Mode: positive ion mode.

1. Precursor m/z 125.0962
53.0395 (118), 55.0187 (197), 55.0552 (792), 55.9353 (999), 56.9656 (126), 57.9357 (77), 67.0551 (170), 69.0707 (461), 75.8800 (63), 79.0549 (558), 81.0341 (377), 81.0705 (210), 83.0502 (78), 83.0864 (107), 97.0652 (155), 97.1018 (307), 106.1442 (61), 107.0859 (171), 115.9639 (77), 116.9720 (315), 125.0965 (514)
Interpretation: The ion is C8H13O+. Confidence 0.95. Retention time: 478 s.
Fragment ions: 53.0395: C4H5+ (loss of C4H8O); 55.0187: C3H3O+ (loss of C5H10); 55.0552: C4H7+ (loss of C4H6O); 67.0551: C5H7+ (loss of C3H6O); 69.0707: C5H9+ (loss of C3H4O); 79.0549: C6H7+ (loss of C2H6O); 81.0341: C5H5O+ (loss of C3H8); 81.0705: C6H9+ (loss of C2H4O); 83.0502: C5H7O+ (loss of C3H6); 83.0864: C6H11+ (loss of C2H2O); 97.0652: C6H9O+ (loss of C2H4); 97.1018: C7H13+ (loss of CO); 107.0859: C8H11+ (loss of H2O); 125.0965: precursor

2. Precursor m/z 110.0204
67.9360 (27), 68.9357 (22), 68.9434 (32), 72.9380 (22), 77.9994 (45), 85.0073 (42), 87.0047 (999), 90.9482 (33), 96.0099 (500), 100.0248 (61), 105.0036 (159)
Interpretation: Probably not a sample metabolite as such: magnesium adduct ion, MgC2H4N3O+. Confidence 0.92. Retention time: 582 s.

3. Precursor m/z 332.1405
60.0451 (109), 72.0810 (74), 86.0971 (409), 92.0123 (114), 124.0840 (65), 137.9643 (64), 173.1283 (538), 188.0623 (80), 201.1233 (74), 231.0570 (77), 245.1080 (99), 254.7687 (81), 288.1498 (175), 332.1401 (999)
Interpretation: Likely formula C17H18FN3O3 ([M+H]+, ion C17H19FN3O3+). Retention time: 553 s.

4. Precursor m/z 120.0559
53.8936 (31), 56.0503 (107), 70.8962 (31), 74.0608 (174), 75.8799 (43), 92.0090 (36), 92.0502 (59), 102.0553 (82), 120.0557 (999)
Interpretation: The ion is C6H6N3+. Retention time: 533 s.

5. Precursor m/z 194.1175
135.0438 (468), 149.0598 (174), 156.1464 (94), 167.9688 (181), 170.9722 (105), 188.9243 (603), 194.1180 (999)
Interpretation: The ion is C11H16NO2+. Retention time: 543 s.

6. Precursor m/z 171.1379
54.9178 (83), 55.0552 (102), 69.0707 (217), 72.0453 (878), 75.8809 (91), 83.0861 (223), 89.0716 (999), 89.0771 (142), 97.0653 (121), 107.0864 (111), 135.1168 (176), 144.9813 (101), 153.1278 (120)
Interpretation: Likely formula C10H18O2 ([M+H]+, ion C10H19O2+). Retention time: 522 s.

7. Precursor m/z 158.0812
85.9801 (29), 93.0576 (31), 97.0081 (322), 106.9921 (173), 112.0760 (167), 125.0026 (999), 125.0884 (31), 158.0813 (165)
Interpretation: Likely formula C7H11NO3 ([M+H]+, ion C7H12NO3+). Much of the strong signal is not assigned to this ion. Retention time: 526 s.

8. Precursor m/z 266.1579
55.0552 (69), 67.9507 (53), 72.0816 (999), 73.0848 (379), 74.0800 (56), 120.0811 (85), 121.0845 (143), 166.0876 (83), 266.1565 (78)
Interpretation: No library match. Formula: undetermined. Fragments with one fitting formula: 120.0811 C8H10N+, 72.0816 C4H10N+. Retention time: 462 s.

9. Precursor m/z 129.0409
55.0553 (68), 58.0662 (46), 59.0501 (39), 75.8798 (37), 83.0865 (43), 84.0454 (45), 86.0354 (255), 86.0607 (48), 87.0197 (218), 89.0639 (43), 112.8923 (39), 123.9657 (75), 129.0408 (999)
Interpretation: Tentatively Terbuthylazine-TP MT24 (LM1), Nc1nc(O)nc(O)n1 or a related isomer (C3H4N4O2, [M+H]+). Retention time: 525 s.

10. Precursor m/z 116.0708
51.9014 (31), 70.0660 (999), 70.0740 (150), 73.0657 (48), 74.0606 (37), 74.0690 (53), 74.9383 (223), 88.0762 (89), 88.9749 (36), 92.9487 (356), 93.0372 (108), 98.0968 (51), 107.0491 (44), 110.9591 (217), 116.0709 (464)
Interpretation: Proline, O=C(O)C1CCCN1; C5H9NO2, [M+H]+. No standard was run. Retention time: 462 s.

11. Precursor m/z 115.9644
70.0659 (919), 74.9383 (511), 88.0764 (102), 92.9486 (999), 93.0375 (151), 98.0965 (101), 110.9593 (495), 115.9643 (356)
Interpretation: Reads as inorganic or metal-containing ion. Confidence 0.80. Retention time: 582 s.

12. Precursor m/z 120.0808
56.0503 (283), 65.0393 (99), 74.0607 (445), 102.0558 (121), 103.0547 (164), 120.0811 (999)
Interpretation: The ion is C8H10N+. Retention time: 542 s.

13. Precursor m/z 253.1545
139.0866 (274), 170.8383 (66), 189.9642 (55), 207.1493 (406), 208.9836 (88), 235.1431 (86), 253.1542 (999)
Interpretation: Likely formula C13H20N2O3 ([M+H]+, ion C13H21N2O3+). Confidence 0.75. Retention time: 508 s.
Fragment ions: 139.0866: C7H11N2O+; 207.1493: C12H19N2O+ (loss of CH2O2); 253.1542: precursor

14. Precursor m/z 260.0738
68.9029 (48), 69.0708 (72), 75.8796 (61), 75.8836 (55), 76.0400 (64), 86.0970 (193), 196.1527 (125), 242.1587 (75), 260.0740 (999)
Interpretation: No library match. Formula: undetermined. Fragments with one fitting formula: 76.0400 C2H6NO2+. Retention time: 493 s.

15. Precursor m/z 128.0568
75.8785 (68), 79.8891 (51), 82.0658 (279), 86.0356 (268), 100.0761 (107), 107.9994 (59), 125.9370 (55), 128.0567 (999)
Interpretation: The ion is C3H6N5O+. Retention time: 471 s.

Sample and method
Acquired on: Q Exactive
This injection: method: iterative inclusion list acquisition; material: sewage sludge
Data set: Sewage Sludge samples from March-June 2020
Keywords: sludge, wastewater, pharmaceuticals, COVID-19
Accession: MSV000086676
